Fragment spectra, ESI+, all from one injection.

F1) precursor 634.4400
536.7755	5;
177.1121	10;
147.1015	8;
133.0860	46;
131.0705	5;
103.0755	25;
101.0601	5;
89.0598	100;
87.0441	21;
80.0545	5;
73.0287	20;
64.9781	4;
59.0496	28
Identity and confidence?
Ion C29H64NO13+, likely [M+NH4]+ of C29H60O13; structure open. Class: Organooxygen compounds. (p = 0.87). Eluted at 160 s.
Chance of each structure for C29H60O13 [M+NH4]+: CCCCOCCOCCOCCOCCOCCOCCOCCOCCOCCOCCOCCOCCOC, p=0.14 | other, p=0.86
Peak assignments: 59.0496 = C3H7O+ | 73.0287 = C3H5O2+ | 87.0441 = C4H7O2+ | 89.0598 = C4H9O2+ | 101.0601 = C5H9O2+ | 103.0755 = C5H11O2+ | 131.0705 = C6H11O3+ | 133.0860 = C6H13O3+ | 147.1015 = C7H15O3+ | 177.1121 = C8H17O4+

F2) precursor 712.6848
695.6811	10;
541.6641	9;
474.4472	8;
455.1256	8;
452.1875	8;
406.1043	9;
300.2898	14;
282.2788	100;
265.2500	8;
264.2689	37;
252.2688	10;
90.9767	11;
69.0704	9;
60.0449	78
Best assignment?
Ion C44H90NO5+, likely [M+H]+ of C44H89NO5; structure open. This scan alone may not settle the call. (p = 0.79). Eluted at 453 s.
Peak assignments: 60.0449 = C2H6NO+ | 69.0704 = C5H9+ | 252.2688 = C17H34N+ | 264.2689 = C18H34N+ | 282.2788 = C18H36NO+ | 300.2898 = C18H38NO2+

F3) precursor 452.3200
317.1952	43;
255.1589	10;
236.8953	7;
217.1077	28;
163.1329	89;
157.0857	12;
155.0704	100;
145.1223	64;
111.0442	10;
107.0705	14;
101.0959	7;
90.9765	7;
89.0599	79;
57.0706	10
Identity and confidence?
[M+NH4]+ of C22H42O8; probably Bis[2-(2-butoxyethoxy)ethyl] hexandioate, CCCCOCCOCCOC(=O)CCCCC(=O)OCCOCCOCCCC or a near isomer. (p = 0.86). Eluted at 253 s.
Chance of each structure for C22H42O8 [M+NH4]+: Bis[2-(2-butoxyethoxy)ethyl] hexandioate, CCCCOCCOCCOC(=O)CCCCC(=O)OCCOCCOCCCC, p=0.33 | bis[2-(2-butoxyethoxy)ethyl] 2-propylpropanedioate, CCCCOCCOCCOC(=O)C(CCC)C(=O)OCCOCCOCCCC, p=0.04 | bis[2-[2-(2-methylpropoxy)ethoxy]ethyl] hexanedioate, CC(C)COCCOCCOC(=O)CCCCC(=O)OCCOCCOCC(C)C, p=0.04 | bis[2-(2-butoxyethoxy)ethyl] 3-methylpentanedioate, CCCCOCCOCCOC(=O)CC(C)CC(=O)OCCOCCOCCCC, p=0.03 | other, p=0.56
Peak assignments: 57.0706 = C4H9+ | 89.0599 = C4H9O2+ | 101.0959 = C6H13O+ | 107.0705 = C4H11O3+ | 111.0442 = C6H7O2+ | 145.1223 = C8H17O2+ | 155.0704 = C8H11O3+ | 157.0857 = C8H13O3+ | 163.1329 = C8H19O3+ | 217.1077 = C10H17O5+

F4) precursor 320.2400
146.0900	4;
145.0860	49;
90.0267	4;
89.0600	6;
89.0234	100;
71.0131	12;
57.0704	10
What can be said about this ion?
Fragments with one fitting formula: 89.0600 C4H9O2+, 89.0234 C3H5O3+, 71.0131 C3H3O2+, 57.0704 C4H9+. Eluted at 283 s.

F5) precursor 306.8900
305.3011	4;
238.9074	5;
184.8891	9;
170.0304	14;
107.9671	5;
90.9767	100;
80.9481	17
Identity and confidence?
Reads as inorganic or metal-containing ion. (p = 0.80). Eluted at 313 s.

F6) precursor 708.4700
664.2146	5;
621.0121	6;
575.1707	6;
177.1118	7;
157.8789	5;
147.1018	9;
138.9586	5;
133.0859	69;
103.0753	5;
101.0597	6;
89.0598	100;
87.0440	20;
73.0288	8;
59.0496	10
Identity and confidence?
Ion C32H70NO15+, likely [M+NH4]+ of C32H66O15; structure open. Class: Organooxygen compounds. (p = 0.84). Eluted at 156 s.
Peak assignments: 59.0496 = C3H7O+ | 73.0288 = C3H5O2+ | 87.0440 = C4H7O2+ | 89.0598 = C4H9O2+ | 101.0597 = C5H9O2+ | 103.0753 = C5H11O2+ | 133.0859 = C6H13O3+ | 147.1018 = C7H15O3+ | 177.1118 = C8H17O4+

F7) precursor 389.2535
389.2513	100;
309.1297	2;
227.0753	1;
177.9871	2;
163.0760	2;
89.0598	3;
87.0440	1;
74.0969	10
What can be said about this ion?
Fragments with one fitting formula: 89.0598 C4H9O2+, 87.0440 C4H7O2+, 74.0969 C4H12N+. Eluted at 161 s.

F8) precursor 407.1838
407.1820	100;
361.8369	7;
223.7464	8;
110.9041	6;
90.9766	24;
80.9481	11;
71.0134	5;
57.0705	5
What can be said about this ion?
Fragments with one fitting formula: 71.0134 C3H3O2+, 57.0705 C4H9+. Eluted at 249 s.

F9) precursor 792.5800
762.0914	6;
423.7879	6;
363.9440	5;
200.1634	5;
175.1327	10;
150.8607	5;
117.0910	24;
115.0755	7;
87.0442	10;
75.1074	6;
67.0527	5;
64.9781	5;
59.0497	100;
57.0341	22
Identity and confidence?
Best ion formula, uncertain: C40H83NNaO12+. This ion alone may not settle the call. (p = 0.85). Eluted at 335 s.
Peak assignments: 57.0341 = C3H5O+ | 59.0497 = C3H7O+ | 87.0442 = C4H7O2+ | 115.0755 = C6H11O2+ | 117.0910 = C6H13O2+ | 175.1327 = C9H19O3+

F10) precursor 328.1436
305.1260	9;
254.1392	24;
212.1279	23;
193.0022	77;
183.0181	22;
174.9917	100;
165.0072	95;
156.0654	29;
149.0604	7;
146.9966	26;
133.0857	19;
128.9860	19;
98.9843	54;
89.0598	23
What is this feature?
Fragments with one fitting formula: 89.0598 C4H9O2+. Eluted at 218 s.

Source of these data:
Acquired on: Q Exactive
Run type: blank
Method: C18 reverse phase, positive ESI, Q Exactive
